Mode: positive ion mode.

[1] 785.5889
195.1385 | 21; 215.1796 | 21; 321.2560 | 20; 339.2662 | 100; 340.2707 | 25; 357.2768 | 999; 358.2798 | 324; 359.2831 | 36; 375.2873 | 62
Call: The ion is C48H81O8+. This scan alone may not settle the call. Elutes at 371 s.

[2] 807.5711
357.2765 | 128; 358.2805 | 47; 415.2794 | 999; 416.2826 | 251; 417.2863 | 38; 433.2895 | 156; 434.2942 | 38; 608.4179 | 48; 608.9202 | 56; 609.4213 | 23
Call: The ion is C48H80NaO8+. This scan alone may not settle the call. Elutes at 371 s.

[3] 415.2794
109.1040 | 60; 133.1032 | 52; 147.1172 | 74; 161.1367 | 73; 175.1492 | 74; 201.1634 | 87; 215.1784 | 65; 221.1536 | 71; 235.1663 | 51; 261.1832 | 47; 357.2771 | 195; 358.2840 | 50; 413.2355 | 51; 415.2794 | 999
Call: Fragments with one fitting formula: 147.1172 C11H15+. Candidate ion formulas, none certain: C24H40NaO4+ (score 0.12, explains 50%). Elutes at 371 s.

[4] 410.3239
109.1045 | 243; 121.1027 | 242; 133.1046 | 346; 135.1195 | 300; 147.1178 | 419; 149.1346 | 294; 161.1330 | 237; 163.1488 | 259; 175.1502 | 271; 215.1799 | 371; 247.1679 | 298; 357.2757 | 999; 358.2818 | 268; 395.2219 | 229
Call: The ion is C24H44NO4+. This scan alone may not settle the call. Elutes at 373 s.

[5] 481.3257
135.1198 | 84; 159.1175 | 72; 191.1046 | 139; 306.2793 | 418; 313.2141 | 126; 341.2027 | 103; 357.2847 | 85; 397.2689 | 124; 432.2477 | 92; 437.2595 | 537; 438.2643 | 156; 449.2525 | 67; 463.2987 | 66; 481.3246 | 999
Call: Fragments with one fitting formula: 159.1175 C12H15+. Elutes at 374 s.

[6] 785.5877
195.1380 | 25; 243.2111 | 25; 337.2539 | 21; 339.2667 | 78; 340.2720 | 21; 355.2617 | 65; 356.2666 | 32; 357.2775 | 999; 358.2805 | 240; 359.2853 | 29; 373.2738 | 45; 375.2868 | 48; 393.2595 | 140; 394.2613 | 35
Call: The ion is C48H81O8+. This scan alone may not settle the call. Elutes at 375 s.

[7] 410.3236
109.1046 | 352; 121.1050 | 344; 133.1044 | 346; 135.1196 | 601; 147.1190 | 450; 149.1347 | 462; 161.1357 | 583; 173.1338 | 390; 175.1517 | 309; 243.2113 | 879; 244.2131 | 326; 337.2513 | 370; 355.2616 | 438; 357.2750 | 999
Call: The ion is C24H44NO4+. This scan alone may not settle the call. Some main peaks are unassigned, so the spectrum may be mixed. Elutes at 375 s.

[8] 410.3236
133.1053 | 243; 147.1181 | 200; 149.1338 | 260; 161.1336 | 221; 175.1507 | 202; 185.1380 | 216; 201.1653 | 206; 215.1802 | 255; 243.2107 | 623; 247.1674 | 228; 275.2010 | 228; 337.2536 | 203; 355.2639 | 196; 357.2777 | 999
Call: The ion is C24H44NO4+. Some main peaks are unassigned, so the spectrum may be mixed. Elutes at 377 s.

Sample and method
Organism or sample type: Mus musculus
MS platform: maXis 4G
This injection: extract: methanol-water (7:3); time: time point 3; material: feces; treatment: vehicle
Project: Bile acids gavage experiment
